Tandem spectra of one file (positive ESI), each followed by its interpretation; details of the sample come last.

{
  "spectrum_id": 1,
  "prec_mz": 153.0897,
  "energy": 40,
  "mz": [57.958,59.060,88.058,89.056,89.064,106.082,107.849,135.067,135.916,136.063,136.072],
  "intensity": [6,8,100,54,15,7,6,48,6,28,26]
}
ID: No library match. Formula: undetermined. Losses from the precursor: NH3 to 136.063. Retention 669 s.

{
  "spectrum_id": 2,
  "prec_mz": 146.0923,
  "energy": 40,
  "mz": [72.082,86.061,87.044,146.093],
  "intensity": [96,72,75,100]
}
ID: [M+H]+ of C5H11N3O2; best candidate, uncertain: 4-guanidinobutanoic acid, NC(N)=NCCCC(=O)O. (p = 0.53). Retention 669 s.
Structure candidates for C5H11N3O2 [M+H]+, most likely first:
  4-guanidinobutanoic acid, NC(N)=NCCCC(=O)O: 0.53
  4-(hydrazinylmethylideneamino)butanoic acid, NN=CNCCCC(=O)O: 0.03
  none of these: 0.44
Peaks:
  72.082 C4H10N+ (loss of CH2N2O2)
  86.061 C4H8NO+ (loss of CH4N2O)
  87.044 C4H7O2+ (loss of CH5N3)
  146.093 C5H12N3O2+ (precursor)

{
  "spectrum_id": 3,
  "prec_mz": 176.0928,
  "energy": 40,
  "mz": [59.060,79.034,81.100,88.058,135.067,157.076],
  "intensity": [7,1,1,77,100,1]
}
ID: Tentative composition C8H10N5+. (p = 0.74). Retention 668 s.
Peaks:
  59.060 C2H7N2+ (loss of C6H3N3)
  135.067 C6H7N4+ (loss of C2H3N)

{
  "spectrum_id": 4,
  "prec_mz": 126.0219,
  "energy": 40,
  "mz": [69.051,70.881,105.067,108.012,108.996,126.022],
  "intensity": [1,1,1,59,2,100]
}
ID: [M+H]+ of C2H7NO3S; best candidate, uncertain: Taurine, NCCS(=O)(=O)O. (p = 0.68). Retention 674 s.
Structure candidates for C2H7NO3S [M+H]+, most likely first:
  Taurine, NCCS(=O)(=O)O: 0.68
  none of these: 0.32
Peaks:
  108.012 C2H6NO2S+ (loss of H2O)
  108.996 C2H5O3S+ (loss of NH3)
  126.022 C2H8NO3S+ (precursor)

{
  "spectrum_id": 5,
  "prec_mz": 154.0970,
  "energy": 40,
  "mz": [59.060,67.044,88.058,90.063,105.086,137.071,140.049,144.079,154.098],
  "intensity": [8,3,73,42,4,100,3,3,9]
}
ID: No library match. Formula: undetermined. Losses from the precursor: NH3 to 137.071. Retention 669 s.

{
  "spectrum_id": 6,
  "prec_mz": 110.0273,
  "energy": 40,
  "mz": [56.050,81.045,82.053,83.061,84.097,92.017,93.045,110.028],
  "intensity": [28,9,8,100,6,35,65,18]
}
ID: Tentative composition C2H8NO2S+. Retention 671 s.

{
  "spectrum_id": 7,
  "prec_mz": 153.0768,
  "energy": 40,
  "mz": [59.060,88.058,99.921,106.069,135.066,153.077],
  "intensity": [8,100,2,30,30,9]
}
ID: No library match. Formula: undetermined. Losses from the precursor: H2O to 135.066. Retention 679 s.

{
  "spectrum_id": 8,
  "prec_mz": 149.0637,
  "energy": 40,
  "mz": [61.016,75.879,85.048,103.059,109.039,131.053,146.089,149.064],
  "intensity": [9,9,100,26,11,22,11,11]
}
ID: Tentative composition C5H10NO4+. What was isolated is the M+1 isotope of that ion. Retention 680 s.

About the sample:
MS platform: Thermo Q Exactive Orbitrap
Preparation in this study: DMEM plus 10% FBS, with or without 0.2 mM hydrogen peroxide for 30 min, frozen, extracted with methanol plus amino acid internal standards, dried, reconstituted. ZIC-pHILIC column, Q Exactive Orbitrap.
Study design: Cell culture medium (DMEM with 10% fetal bovine serum) was treated with or without hydrogen peroxide to find catabolic products of tryptophan. The metabolomes of treated and untreated medium were compared by untargeted LC-MS.
Sample metadata: material: DMEM with 10% fetal bovine serum; run type: medium control; group: VEH; chromatography: HILIC; SeQuant ZIC-pHILIC 5um polymer, 150x2.1mm
Dataset: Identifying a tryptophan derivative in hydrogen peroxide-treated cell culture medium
